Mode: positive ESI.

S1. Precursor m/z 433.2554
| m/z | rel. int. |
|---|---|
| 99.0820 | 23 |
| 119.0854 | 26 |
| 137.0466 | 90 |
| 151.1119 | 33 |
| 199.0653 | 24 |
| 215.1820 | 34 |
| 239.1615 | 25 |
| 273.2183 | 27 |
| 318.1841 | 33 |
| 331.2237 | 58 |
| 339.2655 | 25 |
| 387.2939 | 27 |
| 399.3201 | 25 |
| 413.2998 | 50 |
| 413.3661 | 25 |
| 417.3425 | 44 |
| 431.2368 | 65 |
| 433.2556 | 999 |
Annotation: By mass alone: 151.1119 C10H15O+, 119.0854 C9H11+. No confident formula. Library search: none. Elutes at 290 s.

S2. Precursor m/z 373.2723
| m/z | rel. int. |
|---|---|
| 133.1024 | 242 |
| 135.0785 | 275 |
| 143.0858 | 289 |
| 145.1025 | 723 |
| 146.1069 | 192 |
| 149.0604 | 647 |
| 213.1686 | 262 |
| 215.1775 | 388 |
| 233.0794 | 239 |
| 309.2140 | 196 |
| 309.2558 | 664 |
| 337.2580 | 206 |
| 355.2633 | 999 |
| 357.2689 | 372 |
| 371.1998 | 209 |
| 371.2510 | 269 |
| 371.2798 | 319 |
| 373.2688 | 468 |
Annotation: Ion formula probably C24H37O3+. Elutes at 297 s.

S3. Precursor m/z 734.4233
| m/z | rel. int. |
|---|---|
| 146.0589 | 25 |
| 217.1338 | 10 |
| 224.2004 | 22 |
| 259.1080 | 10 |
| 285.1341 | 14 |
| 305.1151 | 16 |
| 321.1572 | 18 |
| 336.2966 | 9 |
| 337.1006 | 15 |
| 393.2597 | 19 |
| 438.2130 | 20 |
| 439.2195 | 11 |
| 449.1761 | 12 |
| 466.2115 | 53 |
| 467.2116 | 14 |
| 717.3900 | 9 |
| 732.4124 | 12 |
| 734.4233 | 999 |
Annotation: No confident formula. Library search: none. Elutes at 283 s.

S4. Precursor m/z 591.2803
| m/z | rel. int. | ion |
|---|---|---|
| 120.0795 | 154 |  |
| 136.0761 | 118 | C8H10NO+ |
| 146.0607 | 999 | C9H8NO+ |
| 180.1385 | 255 | C11H18NO+ |
| 203.0802 | 421 | C11H11N2O2+ |
| 204.0827 | 127 |  |
| 208.1356 | 336 |  |
| 219.0804 | 116 | C16H11O+ |
| 223.0758 | 105 | C15H11O2+ |
| 236.1063 | 170 | C16H14NO+ |
| 264.0988 | 104 |  |
| 265.0833 | 205 | C15H11N3O2+• |
| 282.1154 | 201 |  |
| 327.1380 | 105 | C23H19O2+ |
| 327.2056 | 163 | C20H27N2O2+ |
| 339.1373 | 147 | C24H19O2+ |
| 384.1541 | 496 | C20H22N3O5+ |
| 591.2808 | 930 | C32H39N4O7+ (precursor) |
Annotation: Ion formula probably C32H39N4O7+. Confidence 0.54. Elutes at 275 s.

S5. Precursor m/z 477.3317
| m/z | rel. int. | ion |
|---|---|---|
| 105.0339 | 15 |  |
| 121.0965 | 16 |  |
| 131.0844 | 14 |  |
| 141.0656 | 438 | C6H9N2O2+ |
| 142.0706 | 37 |  |
| 149.0592 | 35 | C9H9O2+ |
| 157.1002 | 12 |  |
| 236.1508 | 13 |  |
| 241.0126 | 15 |  |
| 417.3102 | 92 | C25H41N2O3+ (C2H4O2 lost) |
| 418.3127 | 28 |  |
| 425.3008 | 12 |  |
| 457.3145 | 25 |  |
| 474.3161 | 13 |  |
| 474.3885 | 15 |  |
| 475.2795 | 23 |  |
| 475.3258 | 30 |  |
| 477.3321 | 999 | C27H45N2O5+ (precursor) |
Annotation: Ion formula probably C27H45N2O5+. Confidence 0.83. Elutes at 293 s.

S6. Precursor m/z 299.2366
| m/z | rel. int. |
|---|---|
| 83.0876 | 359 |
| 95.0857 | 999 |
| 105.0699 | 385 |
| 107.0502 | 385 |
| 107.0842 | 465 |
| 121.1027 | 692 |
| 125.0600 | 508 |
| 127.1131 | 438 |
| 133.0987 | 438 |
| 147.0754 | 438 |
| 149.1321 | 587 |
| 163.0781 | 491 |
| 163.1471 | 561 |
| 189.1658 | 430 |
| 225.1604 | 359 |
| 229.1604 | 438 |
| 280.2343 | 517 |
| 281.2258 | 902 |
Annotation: Neutral losses: H2O to 281.2258. By mass alone: 163.1471 C12H19+, 149.1321 C11H17+, 105.0699 C8H9+, 95.0857 C7H11+. No confident formula. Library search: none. Elutes at 289 s.

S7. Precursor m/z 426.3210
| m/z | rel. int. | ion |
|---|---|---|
| 95.0857 | 36 |  |
| 105.0605 | 20 |  |
| 114.0924 | 33 |  |
| 127.0897 | 32 |  |
| 149.1310 | 33 |  |
| 259.2100 | 22 |  |
| 262.2495 | 83 |  |
| 262.3047 | 20 |  |
| 308.2581 | 999 | C19H34NO2+ |
| 309.2617 | 194 |  |
| 324.2609 | 28 |  |
| 365.1776 | 22 |  |
| 407.3268 | 65 |  |
| 409.2834 | 21 |  |
| 409.3567 | 23 |  |
| 424.1971 | 26 |  |
| 424.2877 | 21 |  |
| 426.3227 | 139 | C24H44NO5+ (precursor) |
Annotation: C24H44NO5+; most likely C24H43NO5 as [M+H]+. No structure assigned. Confidence 0.77. Elutes at 288 s.

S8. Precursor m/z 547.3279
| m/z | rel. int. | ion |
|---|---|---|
| 212.1315 | 40 |  |
| 226.1457 | 43 |  |
| 227.1621 | 37 |  |
| 233.0765 | 58 |  |
| 255.1490 | 438 | C16H19N2O+ |
| 256.1545 | 67 |  |
| 257.1643 | 40 | C16H21N2O+ |
| 271.1440 | 41 | C16H19N2O2+ |
| 318.1586 | 26 |  |
| 320.1679 | 30 |  |
| 334.1909 | 59 | C21H24N3O+ |
| 337.1053 | 179 | C18H15N3O4+• |
| 348.2078 | 57 |  |
| 422.2432 | 999 | C25H32N3O3+ |
| 423.2484 | 350 |  |
| 424.2536 | 74 |  |
| 545.3352 | 57 |  |
| 547.3303 | 831 | C32H43N4O4+ (precursor) |
Annotation: C32H43N4O4+; most likely C32H42N4O4 as [M+H]+. No structure assigned. Confidence 0.77. Elutes at 266 s.

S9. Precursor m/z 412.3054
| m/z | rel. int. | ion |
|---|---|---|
| 81.0701 | 220 | C6H9+ |
| 95.0882 | 239 |  |
| 121.1042 | 260 |  |
| 161.1332 | 251 | C12H17+ |
| 234.2205 | 695 | C16H28N+ |
| 235.2280 | 180 |  |
| 250.2532 | 138 | C17H32N+ |
| 252.2318 | 999 | C16H30NO+ |
| 253.2381 | 312 |  |
| 292.2622 | 907 | C19H34NO+ |
| 293.2685 | 235 |  |
| 294.2431 | 842 | C18H32NO2+ |
| 299.2346 | 190 |  |
| 316.2653 | 205 |  |
| 376.2850 | 300 | C23H38NO3+ (2 H2O lost) |
| 394.2968 | 524 | C23H40NO4+ (H2O lost) |
| 410.2576 | 586 |  |
| 412.3077 | 568 | C23H42NO5+ (precursor) |
Annotation: Ion formula C23H42NO5+; adduct and structure open. This scan alone may not settle the call. Confidence 0.91. Elutes at 287 s.
Possible structures for C23H38O5 [M+NH4]+ (probability): 0.14 Gemeprost, CCCCC(C)(C)C(O)C=CC1C(O)CC(=O)C1CCCCC=CC(=O)OC | 0.86 something else

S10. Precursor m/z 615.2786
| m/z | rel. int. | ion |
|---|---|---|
| 89.0576 | 39 |  |
| 95.0478 | 39 | C4H5N3+• |
| 191.0592 | 36 | C13H7N2+ |
| 303.1247 | 54 |  |
| 307.0915 | 59 | C14H15N2O6+ |
| 335.2102 | 44 |  |
| 337.1004 | 47 |  |
| 351.2071 | 37 |  |
| 452.2230 | 126 | C30H30NO3+ |
| 453.2136 | 36 |  |
| 587.2800 | 156 | C31H40N4NaO6+ (CO lost) |
| 597.3995 | 42 |  |
| 612.2744 | 42 |  |
| 612.4190 | 49 |  |
| 612.7689 | 41 |  |
| 613.2830 | 36 |  |
| 613.3586 | 54 |  |
| 615.2784 | 999 | C32H40N4NaO7+ (precursor) |
Annotation: Ion formula probably C32H40N4NaO7+. This ion alone may not settle the call. Confidence 0.85. Elutes at 291 s.

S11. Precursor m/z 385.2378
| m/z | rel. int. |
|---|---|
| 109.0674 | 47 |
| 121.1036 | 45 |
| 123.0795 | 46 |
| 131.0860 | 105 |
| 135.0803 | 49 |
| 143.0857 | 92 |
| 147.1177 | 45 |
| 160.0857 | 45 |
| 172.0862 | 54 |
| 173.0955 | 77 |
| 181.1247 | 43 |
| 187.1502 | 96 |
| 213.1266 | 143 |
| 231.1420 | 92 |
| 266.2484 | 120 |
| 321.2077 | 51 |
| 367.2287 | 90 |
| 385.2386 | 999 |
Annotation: C24H33O4+; most likely C24H32O4 as [M+H]+. No structure assigned. Elutes at 273 s.

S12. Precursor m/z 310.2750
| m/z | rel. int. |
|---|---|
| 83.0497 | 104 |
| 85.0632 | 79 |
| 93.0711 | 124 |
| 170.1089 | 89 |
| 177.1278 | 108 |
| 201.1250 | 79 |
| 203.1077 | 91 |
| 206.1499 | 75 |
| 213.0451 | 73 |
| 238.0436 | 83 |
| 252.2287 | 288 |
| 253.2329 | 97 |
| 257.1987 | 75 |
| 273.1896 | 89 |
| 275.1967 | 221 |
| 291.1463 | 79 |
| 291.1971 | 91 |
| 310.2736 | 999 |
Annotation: By mass alone: 83.0497 C5H7O+. No confident formula. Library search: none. Elutes at 289 s.

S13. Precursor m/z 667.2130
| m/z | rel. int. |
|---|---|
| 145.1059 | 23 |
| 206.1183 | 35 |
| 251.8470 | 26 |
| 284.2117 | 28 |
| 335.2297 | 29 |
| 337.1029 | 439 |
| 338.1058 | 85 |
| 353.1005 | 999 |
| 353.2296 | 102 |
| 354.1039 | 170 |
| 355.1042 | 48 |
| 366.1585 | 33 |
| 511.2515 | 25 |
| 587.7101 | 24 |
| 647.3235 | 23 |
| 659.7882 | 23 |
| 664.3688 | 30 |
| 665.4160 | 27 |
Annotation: Tentative formulas, best first: C33H35N2O13+, score 0.13. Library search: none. Elutes at 268 s.

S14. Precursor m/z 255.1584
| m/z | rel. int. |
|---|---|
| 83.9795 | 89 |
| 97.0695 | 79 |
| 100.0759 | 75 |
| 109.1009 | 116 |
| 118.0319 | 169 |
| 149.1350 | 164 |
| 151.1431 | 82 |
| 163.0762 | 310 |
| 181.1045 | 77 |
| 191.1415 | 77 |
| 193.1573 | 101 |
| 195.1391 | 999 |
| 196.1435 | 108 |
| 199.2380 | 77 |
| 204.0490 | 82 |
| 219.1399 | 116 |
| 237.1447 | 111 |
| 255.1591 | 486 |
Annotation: Ion formula probably C14H23O4+. Elutes at 260 s.

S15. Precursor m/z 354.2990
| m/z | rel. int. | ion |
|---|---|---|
| 81.0715 | 67 |  |
| 83.0489 | 74 | C5H7O+ |
| 83.0868 | 32 |  |
| 93.0677 | 23 |  |
| 107.0485 | 28 |  |
| 135.1148 | 24 |  |
| 198.1418 | 22 |  |
| 236.2310 | 80 |  |
| 278.2471 | 203 | C18H32NO+ (C3H8O2 lost) |
| 317.2507 | 39 |  |
| 318.2755 | 25 |  |
| 336.2183 | 31 |  |
| 336.2904 | 999 | C21H38NO2+ (H2O lost) |
| 337.2515 | 26 |  |
| 337.2929 | 190 |  |
| 338.2878 | 36 |  |
| 352.2770 | 46 |  |
| 354.3004 | 197 | C21H40NO3+ (precursor) |
Annotation: C21H40NO3+; most likely C21H39NO3 as [M+H]+. No structure assigned. This scan alone may not settle the call. Confidence 0.71. Elutes at 280 s.

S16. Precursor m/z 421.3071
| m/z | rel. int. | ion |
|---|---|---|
| 109.1033 | 59 |  |
| 123.0854 | 58 |  |
| 131.1151 | 48 |  |
| 135.0806 | 62 | C9H11O+ |
| 147.0844 | 73 |  |
| 161.1334 | 69 |  |
| 187.1471 | 64 | C14H19+ |
| 300.1201 | 59 |  |
| 309.2217 | 50 | C22H29O+ |
| 383.2966 | 150 |  |
| 385.3080 | 59 |  |
| 401.3019 | 56 |  |
| 403.2968 | 999 | C24H39N2O3+ (H2O lost) |
| 404.3029 | 144 |  |
| 405.3047 | 57 |  |
| 419.2036 | 74 |  |
| 419.2482 | 124 |  |
| 419.2784 | 175 |  |
Annotation: Ion formula probably C24H41N2O4+. This scan alone may not settle the call. Confidence 0.83. Elutes at 289 s.
Possible structures for C24H37NO4 [M+NH4]+ (probability): 0.19 Edifolone, CC12CCC3C(CC=C4CC5(CCC43CCN)OCCO5)C1CCC21OCCO1 | 0.81 something else

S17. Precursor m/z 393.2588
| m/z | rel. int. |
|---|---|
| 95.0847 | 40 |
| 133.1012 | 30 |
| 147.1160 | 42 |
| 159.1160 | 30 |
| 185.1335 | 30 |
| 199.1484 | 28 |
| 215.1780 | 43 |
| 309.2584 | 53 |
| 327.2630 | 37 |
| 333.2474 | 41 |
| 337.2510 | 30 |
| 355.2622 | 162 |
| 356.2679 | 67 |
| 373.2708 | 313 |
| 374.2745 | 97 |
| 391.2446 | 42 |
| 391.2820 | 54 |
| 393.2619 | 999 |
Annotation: By mass alone: 159.1160 C12H15+, 147.1160 C11H15+, 133.1012 C10H13+, 95.0847 C7H11+. No confident formula. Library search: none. Elutes at 287 s.

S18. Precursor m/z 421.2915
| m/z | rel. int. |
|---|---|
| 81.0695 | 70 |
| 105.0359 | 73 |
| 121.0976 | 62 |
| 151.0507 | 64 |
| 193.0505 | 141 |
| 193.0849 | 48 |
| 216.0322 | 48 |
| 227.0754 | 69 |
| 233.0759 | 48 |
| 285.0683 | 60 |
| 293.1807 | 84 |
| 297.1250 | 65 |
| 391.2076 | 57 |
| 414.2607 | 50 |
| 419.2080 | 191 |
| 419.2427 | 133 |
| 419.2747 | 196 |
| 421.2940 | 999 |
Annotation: By mass alone: 81.0695 C6H9+. No confident formula. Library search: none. Elutes at 264 s.

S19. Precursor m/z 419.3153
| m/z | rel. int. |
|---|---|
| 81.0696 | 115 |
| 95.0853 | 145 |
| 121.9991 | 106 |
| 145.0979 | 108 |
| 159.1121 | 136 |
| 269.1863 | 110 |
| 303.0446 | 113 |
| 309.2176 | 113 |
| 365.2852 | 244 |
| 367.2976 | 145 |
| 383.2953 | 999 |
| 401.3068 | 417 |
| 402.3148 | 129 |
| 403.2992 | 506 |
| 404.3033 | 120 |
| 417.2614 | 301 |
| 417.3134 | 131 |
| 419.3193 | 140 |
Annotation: C26H43O4+; most likely C26H42O4 as [M+H]+. No structure assigned. Elutes at 288 s.

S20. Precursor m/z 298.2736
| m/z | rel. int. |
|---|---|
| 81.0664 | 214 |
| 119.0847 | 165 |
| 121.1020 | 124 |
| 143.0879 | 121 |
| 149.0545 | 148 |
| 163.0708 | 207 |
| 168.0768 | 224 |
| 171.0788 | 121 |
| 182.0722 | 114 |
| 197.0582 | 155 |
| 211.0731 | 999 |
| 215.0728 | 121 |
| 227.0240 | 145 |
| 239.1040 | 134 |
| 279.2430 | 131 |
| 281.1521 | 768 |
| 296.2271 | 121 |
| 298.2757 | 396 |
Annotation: Ion formula probably C18H36NO2+. Some main peaks are unassigned, so the spectrum may be mixed. Elutes at 262 s.

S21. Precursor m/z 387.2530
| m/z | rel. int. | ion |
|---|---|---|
| 97.0647 | 98 | C6H9O+ |
| 109.0650 | 66 | C7H9O+ |
| 123.0804 | 51 | C8H11O+ |
| 133.1015 | 38 |  |
| 147.1144 | 40 |  |
| 177.1282 | 48 |  |
| 185.1307 | 37 |  |
| 197.1320 | 34 |  |
| 199.1467 | 60 |  |
| 268.2277 | 69 |  |
| 323.2370 | 397 | C23H31O+ (CH2O2 + H2O lost) |
| 324.2399 | 96 |  |
| 333.2216 | 89 | C24H29O+ (3 H2O lost) |
| 351.2341 | 206 |  |
| 368.2820 | 45 |  |
| 369.2424 | 999 | C24H33O3+ (H2O lost) |
| 370.2451 | 298 |  |
| 387.2523 | 679 | C24H35O4+ (precursor) |
Annotation: Tentatively 3,12-Dioxochol-4-en-24-oic Acid, CC(CCC(=O)O)C1CCC2C3CCC4=CC(=O)CCC4(C)C3CC(=O)C12C or a related isomer (C24H34O4, [M+H]+). Likely class: Steroids and steroid derivatives. Confidence 0.50. Elutes at 277 s.
Possible structures for C24H34O4 [M+H]+ (probability): 0.40 3,12-Dioxochol-4-en-24-oic Acid, CC(CCC(=O)O)C1CCC2C3CCC4=CC(=O)CCC4(C)C3CC(=O)C12C | 0.03 CC12CCC(=O)C=C1CCC1C2CCC2(C)C1C1CCC1C2(O)CCC(=O)O | 0.57 something else

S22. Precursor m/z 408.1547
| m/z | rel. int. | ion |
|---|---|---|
| 180.0780 | 56 |  |
| 184.0751 | 40 | C12H10NO+ |
| 205.0774 | 56 |  |
| 206.0837 | 218 | C14H10N2+• |
| 207.0891 | 150 | C11H13NO3+• |
| 217.0751 | 57 | C15H9N2+ |
| 235.0851 | 82 | C15H11N2O+ |
| 263.0809 | 999 | C16H11N2O2+ |
| 264.0854 | 119 |  |
| 281.0912 | 470 | C16H13N2O3+ |
| 282.0891 | 61 |  |
| 291.0811 | 68 |  |
| 309.0868 | 495 | C17H13N2O4+ (C5H9NO lost) |
| 310.0937 | 173 | C17H14N2O4+• |
| 357.2090 | 86 |  |
| 362.1525 | 81 |  |
| 406.2393 | 65 |  |
| 408.1553 | 949 | C22H22N3O5+ (precursor) |
Annotation: C22H22N3O5+; most likely C22H21N3O5 as [M+H]+. No structure assigned. Confidence 0.89. Elutes at 265 s.
Possible structures for C22H21N3O5 [M+H]+ (probability): 0.23 CC(C)C(NC(=O)c1cc2c([nH]c3ccccc32)c(-c2ccc(CO)o2)n1)C(=O)O (in silico) | 0.77 something else

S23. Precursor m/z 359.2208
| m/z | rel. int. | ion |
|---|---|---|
| 82.0642 | 79 |  |
| 109.0669 | 143 |  |
| 109.0987 | 106 |  |
| 133.0678 | 157 |  |
| 145.0625 | 148 |  |
| 149.0628 | 150 |  |
| 149.1304 | 75 |  |
| 161.0449 | 84 |  |
| 161.0679 | 79 |  |
| 163.0743 | 999 | C10H11O2+ |
| 181.0210 | 73 |  |
| 188.0720 | 79 |  |
| 190.9618 | 77 |  |
| 204.1238 | 71 |  |
| 265.1038 | 73 |  |
| 284.0343 | 79 |  |
| 305.1521 | 110 |  |
| 359.2181 | 247 | C22H31O4+ (precursor) |
Annotation: Ion formula probably C22H31O4+. Confidence 0.60. Elutes at 274 s.
Possible structures for C22H30O4 [M+H]+ (probability): 0.18 C=CC(OC(=O)C1C(C=C(C)C)C1(C)C)c1ccc(OCC)c(OC)c1 | 0.82 something else

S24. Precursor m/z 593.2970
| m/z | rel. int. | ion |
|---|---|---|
| 118.0652 | 118 | C8H8N+ |
| 120.0804 | 99 | C8H10N+ |
| 146.0599 | 539 | C9H8NO+ |
| 182.1543 | 175 | C11H20NO+ |
| 203.0802 | 552 | C11H11N2O2+ |
| 210.1476 | 222 | C12H20NO2+ |
| 236.1072 | 140 | C16H14NO+ |
| 239.1043 | 79 | C14H13N3O+• |
| 265.0846 | 110 | C17H13O3+ |
| 282.1115 | 135 | C17H16NO3+ |
| 327.1325 | 126 | C18H19N2O4+ |
| 329.2226 | 167 | C20H29N2O2+ |
| 355.2012 | 174 | C21H27N2O3+ |
| 384.1563 | 454 |  |
| 385.1550 | 141 | C24H21N2O3+ |
| 412.2205 | 85 |  |
| 591.4092 | 90 |  |
| 593.2982 | 999 | C32H41N4O7+ (precursor) |
Annotation: Ion formula probably C32H41N4O7+. Confidence 0.87. Elutes at 292 s.

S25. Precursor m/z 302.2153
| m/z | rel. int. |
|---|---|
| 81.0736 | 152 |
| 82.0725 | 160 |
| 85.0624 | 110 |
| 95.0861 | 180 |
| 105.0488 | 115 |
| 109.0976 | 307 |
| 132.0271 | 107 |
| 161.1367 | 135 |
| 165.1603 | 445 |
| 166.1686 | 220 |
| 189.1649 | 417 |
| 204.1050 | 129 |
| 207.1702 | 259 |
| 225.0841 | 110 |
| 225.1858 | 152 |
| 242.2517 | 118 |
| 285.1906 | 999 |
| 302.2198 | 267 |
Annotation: Ion formula C16H32NO2S+; adduct and structure open. This scan alone may not settle the call. Elutes at 281 s.

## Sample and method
Sample origin: Homo sapiens
MS platform: maXis
Material: feces
Dataset: Danone fermentation study
Repository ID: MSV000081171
